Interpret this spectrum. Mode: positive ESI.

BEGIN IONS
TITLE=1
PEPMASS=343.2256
343.227 100 precursor
341.210 10
311.200 5 C21H27O2+
223.133 12 C13H19O3+
191.180 7
185.132 5 C14H17+
171.117 7 C13H15+
154.049 15
153.054 12 C8H9O3+
152.034 36
147.117 5 C11H15+
135.116 6
133.101 8 C10H13+
126.055 4
124.039 7
121.101 8
121.064 5 C8H9O+
119.084 8 C9H11+
109.101 6 C8H13+
107.085 7 C8H11+
105.069 6 C8H9+
95.085 14 C7H11+
93.070 7 C7H9+
83.013 4 C4H3O2+
81.069 5 C6H9+
END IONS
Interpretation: Ion formula probably C22H31O3+. A better scan would help confirm this. Confidence 0.89. RT = 734 s.
Chance of each structure for C22H30O3 [M+H]+: 9,10-Deoxytridachione, CCC=C(C)C1C(C)=CC(C)=CC1(C)c1oc(OC)c(C)c(=O)c1C: 19%; CCC1C2(C)C=C(C)C=C(C)C2C1(C)c1oc(OC)c(C)c(=O)c1C: 4%; CCC=C(C)C=C(C)C=C(C)C=C(C)c1oc(OC)c(C)c(=O)c1C: 3%; something else: 74%

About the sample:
Sample origin: Dactylospongia (sponge)
Preparation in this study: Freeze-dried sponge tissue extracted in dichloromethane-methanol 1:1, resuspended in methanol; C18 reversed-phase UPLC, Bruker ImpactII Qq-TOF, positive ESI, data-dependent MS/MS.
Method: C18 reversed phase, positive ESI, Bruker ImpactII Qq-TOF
Setting: Solomon Islands
Extract: dichloromethane-methanol (1:1)
Material: frozen sponge tissue
Data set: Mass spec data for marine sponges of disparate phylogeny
